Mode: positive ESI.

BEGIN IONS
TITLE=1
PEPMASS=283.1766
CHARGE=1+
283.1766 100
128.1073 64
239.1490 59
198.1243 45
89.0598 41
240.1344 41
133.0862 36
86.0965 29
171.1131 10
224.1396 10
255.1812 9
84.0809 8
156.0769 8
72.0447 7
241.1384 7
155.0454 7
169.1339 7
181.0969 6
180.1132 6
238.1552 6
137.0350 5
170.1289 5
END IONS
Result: Ion formula probably C13H23N4O3+. This ion alone may not settle the call. (p = 0.69). Observed at 1.0 min.
Fragment ions: 72.0447 C3H6NO+; 84.0809 C5H10N+; 86.0965 C5H12N+; 128.1073 C7H14NO+; 137.0350 C6H5N2O2+; 155.0454 C6H7N2O3+; 156.0769 C6H10N3O2+; 169.1339 C9H17N2O+; 170.1289 C8H16N3O+; 171.1131 C8H15N2O2+; 180.1132 C9H14N3O+; 181.0969 C9H13N2O2+; 198.1243 C9H16N3O2+; 224.1396 C11H18N3O2+; 238.1552 C12H20N3O2+; 240.1344 C11H18N3O3+; 255.1812 C12H23N4O2+; 283.1766 C13H23N4O3+ precursor

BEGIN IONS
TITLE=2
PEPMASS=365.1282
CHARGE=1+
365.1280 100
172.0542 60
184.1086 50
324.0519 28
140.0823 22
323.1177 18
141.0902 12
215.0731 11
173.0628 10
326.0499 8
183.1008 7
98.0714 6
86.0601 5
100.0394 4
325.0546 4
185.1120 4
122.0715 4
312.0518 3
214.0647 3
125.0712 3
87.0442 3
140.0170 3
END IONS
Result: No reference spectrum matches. No formula scored well. Losses from the precursor: C2H2O to 323.1177. Fragments with one fitting formula: 140.0823 C6H10N3O+, 122.0715 C6H8N3+, 100.0394 C4H6NO2+, 98.0714 C4H8N3+, 86.0601 C4H8NO+. Observed at 0.9 min.

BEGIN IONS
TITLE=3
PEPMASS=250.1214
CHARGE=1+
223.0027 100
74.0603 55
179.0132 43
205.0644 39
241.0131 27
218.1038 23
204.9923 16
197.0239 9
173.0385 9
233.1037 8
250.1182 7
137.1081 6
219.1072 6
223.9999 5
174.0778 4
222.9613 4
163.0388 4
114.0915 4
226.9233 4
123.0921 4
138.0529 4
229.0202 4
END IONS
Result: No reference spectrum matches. No formula scored well. Losses from the precursor: C2H7N to 205.0644. Fragments with one fitting formula: 74.0603 C3H8NO+. Observed at 0.8 min.

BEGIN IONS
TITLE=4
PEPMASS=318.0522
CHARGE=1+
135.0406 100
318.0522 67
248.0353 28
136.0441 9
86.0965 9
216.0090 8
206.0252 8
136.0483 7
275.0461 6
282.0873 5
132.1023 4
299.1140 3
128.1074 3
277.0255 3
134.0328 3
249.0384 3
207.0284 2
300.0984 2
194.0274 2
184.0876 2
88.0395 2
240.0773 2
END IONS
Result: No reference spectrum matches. Candidate ion formulas, none certain: C7H17N3O7PS+ (score 0.28, explains 75%). Fragments with one fitting formula: 86.0965 C5H12N+. Observed at 1.0 min.

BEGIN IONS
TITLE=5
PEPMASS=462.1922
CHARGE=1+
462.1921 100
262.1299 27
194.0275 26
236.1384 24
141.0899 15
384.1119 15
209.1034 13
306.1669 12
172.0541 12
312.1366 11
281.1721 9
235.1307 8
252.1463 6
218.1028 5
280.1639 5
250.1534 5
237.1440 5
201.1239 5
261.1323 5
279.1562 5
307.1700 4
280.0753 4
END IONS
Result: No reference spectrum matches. No formula scored well. Observed at 0.6 min.

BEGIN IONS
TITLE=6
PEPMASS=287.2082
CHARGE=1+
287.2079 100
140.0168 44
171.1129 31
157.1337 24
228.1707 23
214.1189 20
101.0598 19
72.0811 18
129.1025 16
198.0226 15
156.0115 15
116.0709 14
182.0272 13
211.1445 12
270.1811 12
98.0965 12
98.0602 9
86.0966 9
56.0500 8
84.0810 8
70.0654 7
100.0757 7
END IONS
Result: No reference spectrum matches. No formula scored well. Losses from the precursor: NH3 to 270.1811. Fragments with one fitting formula: 171.1129 C8H15N2O2+, 157.1337 C8H17N2O+, 129.1025 C6H13N2O+, 116.0709 C5H10NO2+, 100.0757 C5H10NO+, 98.0965 C6H12N+, 98.0602 C5H8NO+, 86.0966 C5H12N+, 84.0810 C5H10N+, 72.0811 C4H10N+, 70.0654 C4H8N+, 56.0500 C3H6N+. Often a marker: 86.0966 (leucine or isoleucine immonium), 84.0810 (lysine or pipecolate immonium), 70.0654 (proline immonium); isomers are possible. Observed at 0.7 min.

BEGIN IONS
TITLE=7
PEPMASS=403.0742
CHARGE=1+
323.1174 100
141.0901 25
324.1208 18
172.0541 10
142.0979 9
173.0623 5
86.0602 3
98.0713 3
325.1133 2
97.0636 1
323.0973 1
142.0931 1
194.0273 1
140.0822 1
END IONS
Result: Ion formula probably C14H19N4O6S2+. (p = 0.60). Observed at 0.8 min.
Chance of each structure for C14H20N4O7S2 [M+H-H2O]+: netobimin, CCCSc1ccc([N+](=O)[O-])c(NC(=NCCS(=O)(=O)O)NC(=O)OC)c1 (0.36); not listed (0.64)
Fragment ions: 142.0979 C6H12N3O+; 172.0541 C6H10N3OS+; 323.1174 C14H19N4O3S+

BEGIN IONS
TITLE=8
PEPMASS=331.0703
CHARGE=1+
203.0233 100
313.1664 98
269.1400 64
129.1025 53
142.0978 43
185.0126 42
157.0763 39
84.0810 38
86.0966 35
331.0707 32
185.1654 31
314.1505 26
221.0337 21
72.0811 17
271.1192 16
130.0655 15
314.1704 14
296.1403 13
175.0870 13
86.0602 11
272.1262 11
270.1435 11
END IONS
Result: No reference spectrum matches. No formula scored well. Losses from the precursor: C6H10O4 to 185.0126. Fragments with one fitting formula: 157.0763 C10H9N2+, 142.0978 C6H12N3O+, 130.0655 C9H8N+, 129.1025 C6H13N2O+, 86.0966 C5H12N+, 86.0602 C4H8NO+, 84.0810 C5H10N+, 72.0811 C4H10N+. Often a marker: 130.0655 (indole methylene), 86.0966 (leucine or isoleucine immonium), 84.0810 (lysine or pipecolate immonium); isomers are possible. Observed at 0.9 min.

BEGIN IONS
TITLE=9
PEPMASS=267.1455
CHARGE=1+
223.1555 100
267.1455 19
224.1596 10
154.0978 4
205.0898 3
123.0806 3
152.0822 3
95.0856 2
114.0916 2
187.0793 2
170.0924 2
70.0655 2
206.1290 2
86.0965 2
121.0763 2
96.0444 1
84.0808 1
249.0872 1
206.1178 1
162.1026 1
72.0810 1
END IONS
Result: Ion formula probably C12H19N4O3+. This ion alone may not settle the call. (p = 0.89). Observed at 0.7 min.
Fragment ions: 223.1555 C11H19N4O+; 267.1455 C12H19N4O3+ precursor

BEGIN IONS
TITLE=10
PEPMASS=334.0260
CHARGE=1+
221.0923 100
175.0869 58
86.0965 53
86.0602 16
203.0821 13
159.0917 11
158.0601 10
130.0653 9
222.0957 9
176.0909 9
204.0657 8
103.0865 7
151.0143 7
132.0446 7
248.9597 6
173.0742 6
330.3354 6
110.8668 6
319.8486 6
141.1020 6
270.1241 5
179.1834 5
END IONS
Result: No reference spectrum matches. Candidate ion formulas, none certain: C11H13ClN3O5S+ (score 0.12, explains 70%); C12H13KN3O4S+ (score 0.08, explains 79%). Fragments with one fitting formula: 130.0653 C9H8N+, 103.0865 C4H11N2O+, 86.0965 C5H12N+, 86.0602 C4H8NO+. Often a marker: 86.0965 (leucine or isoleucine immonium); isomers are possible. Observed at 1.1 min.

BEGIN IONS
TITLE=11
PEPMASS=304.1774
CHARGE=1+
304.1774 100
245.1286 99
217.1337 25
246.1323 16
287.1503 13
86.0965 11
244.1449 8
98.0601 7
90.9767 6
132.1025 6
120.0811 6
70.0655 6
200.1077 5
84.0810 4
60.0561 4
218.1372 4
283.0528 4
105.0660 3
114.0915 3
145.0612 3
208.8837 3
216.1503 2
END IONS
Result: Tentatively N=C(N)NCCCC1NC(=O)C(Cc2ccccc2)NC1=O or a related isomer (C15H21N5O2, [M+H]+). Class: Carboxylic acids and derivatives. (p = 0.54). Observed at 0.9 min.
Chance of each structure for C15H21N5O2 [M+H]+: N=C(N)NCCCC1NC(=O)C(Cc2ccccc2)NC1=O (0.54); not listed (0.46)
Fragment ions: 70.0655 C4H8N+; 84.0810 C5H10N+; 86.0965 C5H12N+; 98.0601 C5H8NO+; 120.0811 C8H10N+; 132.1025 C6H14NO2+; 200.1077 C13H14NO+; 217.1337 C13H17N2O+; 244.1449 C14H18N3O+; 245.1286 C14H17N2O2+; 287.1503 C15H19N4O2+; 304.1774 C15H22N5O2+ precursor

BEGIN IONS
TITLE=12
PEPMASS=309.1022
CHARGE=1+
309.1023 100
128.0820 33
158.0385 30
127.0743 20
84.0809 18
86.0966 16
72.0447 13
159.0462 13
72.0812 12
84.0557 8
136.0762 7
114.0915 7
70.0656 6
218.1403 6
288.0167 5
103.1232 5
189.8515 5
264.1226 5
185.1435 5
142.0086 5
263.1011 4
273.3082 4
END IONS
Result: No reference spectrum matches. Candidate ion formulas, none certain: C13H17N4O3S+ (score 0.45, explains 82%). Fragments with one fitting formula: 136.0762 C8H10NO+, 128.0820 C5H10N3O+, 114.0915 C6H12NO+, 103.1232 C5H15N2+, 86.0966 C5H12N+, 84.0809 C5H10N+, 84.0557 C3H6N3+, 72.0812 C4H10N+, 72.0447 C3H6NO+, 70.0656 C4H8N+. Often a marker: 136.0762 (tyrosine immonium), 86.0966 (leucine or isoleucine immonium), 84.0809 (lysine or pipecolate immonium); isomers are possible. Observed at 0.7 min.

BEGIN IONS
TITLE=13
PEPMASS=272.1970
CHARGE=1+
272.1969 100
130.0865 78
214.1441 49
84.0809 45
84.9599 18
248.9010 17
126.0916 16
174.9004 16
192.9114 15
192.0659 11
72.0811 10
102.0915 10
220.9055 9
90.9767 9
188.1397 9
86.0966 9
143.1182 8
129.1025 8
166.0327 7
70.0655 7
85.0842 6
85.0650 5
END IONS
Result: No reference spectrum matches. Candidate ion formulas, none certain: C13H26N3O3+ (score 0.13, explains 61%). Fragments with one fitting formula: 143.1182 C7H15N2O+, 130.0865 C6H12NO2+, 129.1025 C6H13N2O+, 126.0916 C7H12NO+, 102.0915 C5H12NO+, 86.0966 C5H12N+, 85.0650 C5H9O+, 84.0809 C5H10N+, 72.0811 C4H10N+, 70.0655 C4H8N+. Often a marker: 84.0809 (lysine or pipecolate immonium); isomers are possible. Observed at 1.0 min.

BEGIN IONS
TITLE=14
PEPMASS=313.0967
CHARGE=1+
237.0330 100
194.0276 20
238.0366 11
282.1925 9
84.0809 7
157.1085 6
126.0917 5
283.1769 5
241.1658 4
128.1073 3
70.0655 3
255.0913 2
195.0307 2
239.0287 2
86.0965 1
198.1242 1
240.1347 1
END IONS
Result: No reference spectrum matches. Candidate ion formulas, none certain: C12H17N4O4S+ (score 0.84, explains 71%). Top candidate: [M+H]+ of C12H16N4O4S. If C12H17N4O4S+: peaks explained: 237.0330 C10H9N2O3S+, 194.0276 C9H8NO2S+, 157.1085 C6H13N4O+, 126.0917 C7H12NO+, 84.0809 C5H10N+. Observed at 1.0 min.

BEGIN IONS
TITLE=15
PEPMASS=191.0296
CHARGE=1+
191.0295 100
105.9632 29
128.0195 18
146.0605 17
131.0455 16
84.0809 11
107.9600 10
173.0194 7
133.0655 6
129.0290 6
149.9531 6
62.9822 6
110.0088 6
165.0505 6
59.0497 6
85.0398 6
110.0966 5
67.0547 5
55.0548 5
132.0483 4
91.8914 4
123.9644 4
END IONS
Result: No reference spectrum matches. No formula scored well. Losses from the precursor: H2O to 173.0194. Fragments with one fitting formula: 85.0398 C3H5N2O+. Observed at 0.9 min.

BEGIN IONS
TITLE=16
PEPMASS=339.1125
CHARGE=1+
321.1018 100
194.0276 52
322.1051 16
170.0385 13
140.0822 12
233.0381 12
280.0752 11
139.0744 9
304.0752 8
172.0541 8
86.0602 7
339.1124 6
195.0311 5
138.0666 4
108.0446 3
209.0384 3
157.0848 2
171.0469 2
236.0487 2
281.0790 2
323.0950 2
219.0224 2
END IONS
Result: Ion formula probably C14H19N4O4S+. (p = 0.59). Observed at 0.7 min.
Fragment ions: 86.0602 C4H8NO+; 138.0666 C6H8N3O+; 140.0822 C6H10N3O+; 170.0385 C6H8N3OS+; 172.0541 C6H10N3OS+; 194.0276 C9H8NO2S+; 233.0381 C11H9N2O2S+; 280.0752 C12H14N3O3S+; 304.0752 C14H14N3O3S+; 321.1018 C14H17N4O3S+; 339.1124 C14H19N4O4S+ precursor

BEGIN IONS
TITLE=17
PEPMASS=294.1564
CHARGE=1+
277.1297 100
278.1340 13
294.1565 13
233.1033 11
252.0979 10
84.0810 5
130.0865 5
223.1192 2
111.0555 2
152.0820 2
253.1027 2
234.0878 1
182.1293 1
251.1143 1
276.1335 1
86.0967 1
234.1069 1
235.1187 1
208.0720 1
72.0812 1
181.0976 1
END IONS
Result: Ion formula probably C13H20N5O3+. (p = 0.79). Observed at 0.7 min.
Fragment ions: 84.0810 C5H10N+; 130.0865 C6H12NO2+; 233.1033 C11H13N4O2+; 277.1297 C13H17N4O3+; 294.1565 C13H20N5O3+ precursor

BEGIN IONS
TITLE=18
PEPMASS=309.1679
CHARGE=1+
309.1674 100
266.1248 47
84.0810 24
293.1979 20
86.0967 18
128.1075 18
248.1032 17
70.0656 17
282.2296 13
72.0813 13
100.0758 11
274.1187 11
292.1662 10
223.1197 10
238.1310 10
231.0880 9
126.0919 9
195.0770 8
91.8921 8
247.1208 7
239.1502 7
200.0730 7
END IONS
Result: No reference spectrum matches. No formula scored well. Fragments with one fitting formula: 128.1075 C7H14NO+, 126.0919 C7H12NO+, 100.0758 C5H10NO+, 86.0967 C5H12N+, 84.0810 C5H10N+, 72.0813 C4H10N+, 70.0656 C4H8N+. Often a marker: 86.0967 (leucine or isoleucine immonium), 84.0810 (lysine or pipecolate immonium), 70.0656 (proline immonium); isomers are possible. Observed at 1.0 min.

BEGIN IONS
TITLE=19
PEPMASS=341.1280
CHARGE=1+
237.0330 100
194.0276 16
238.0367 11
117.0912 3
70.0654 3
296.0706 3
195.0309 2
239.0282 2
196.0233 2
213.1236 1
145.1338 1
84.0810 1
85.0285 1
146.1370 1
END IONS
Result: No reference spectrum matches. Candidate ion formulas, none certain: C14H21N4O4S+ (score 0.50, explains 82%). Observed at 1.0 min.

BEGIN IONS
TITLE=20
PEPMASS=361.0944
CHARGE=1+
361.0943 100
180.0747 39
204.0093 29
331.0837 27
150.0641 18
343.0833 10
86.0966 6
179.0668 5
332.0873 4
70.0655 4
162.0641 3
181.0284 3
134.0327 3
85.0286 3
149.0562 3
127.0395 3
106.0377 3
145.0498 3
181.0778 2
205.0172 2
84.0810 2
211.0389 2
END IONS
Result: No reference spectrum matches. Candidate ion formulas, none certain: C14H18N4NaO4S+ (score 0.11, explains 96%). Losses from the precursor: H2O to 343.0833, CH2O to 331.0837. Fragments with one fitting formula: 145.0498 C6H9O4+, 127.0395 C6H7O3+, 86.0966 C5H12N+, 85.0286 C4H5O2+, 70.0655 C4H8N+. Often a marker: 86.0966 (leucine or isoleucine immonium); isomers are possible. Observed at 0.7 min.

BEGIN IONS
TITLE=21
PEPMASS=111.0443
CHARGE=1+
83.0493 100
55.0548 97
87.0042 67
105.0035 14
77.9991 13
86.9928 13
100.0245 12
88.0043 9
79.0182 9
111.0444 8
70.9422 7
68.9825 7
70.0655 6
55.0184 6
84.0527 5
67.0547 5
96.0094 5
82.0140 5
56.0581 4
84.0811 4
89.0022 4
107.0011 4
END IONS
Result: Likely formula C6H6O2 ([M+H]+, ion C6H7O2+). (p = 0.78). Observed at 0.9 min.
Chance of each structure for C6H6O2 [M+H]+: Hydroquinone, Oc1ccc(O)cc1 (0.06); Catechol, Oc1ccccc1O (0.05); not listed (0.89)
Fragment ions: 55.0184 C3H3O+; 55.0548 C4H7+; 67.0547 C5H7+; 79.0182 C5H3O+; 83.0493 C5H7O+; 111.0444 C6H7O2+ precursor

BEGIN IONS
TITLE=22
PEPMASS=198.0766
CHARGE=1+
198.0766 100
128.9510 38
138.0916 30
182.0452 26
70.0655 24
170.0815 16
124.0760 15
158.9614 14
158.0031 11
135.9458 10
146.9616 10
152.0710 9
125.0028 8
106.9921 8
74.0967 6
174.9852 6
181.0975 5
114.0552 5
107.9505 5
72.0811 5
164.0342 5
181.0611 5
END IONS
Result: Ion formula probably C9H12NO4+. This ion alone may not settle the call. Observed at 0.8 min.

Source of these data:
Organism: Homo sapiens
Acquired on: Q Exactive
Study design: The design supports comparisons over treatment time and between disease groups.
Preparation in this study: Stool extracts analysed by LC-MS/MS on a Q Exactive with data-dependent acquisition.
This injection: clinical group: Crohn's disease; material: feces; time: week 2
Dataset: Untargeted Metabolomics Samples UCSD
Keywords: untargeted metabolomics, LCMS
MassIVE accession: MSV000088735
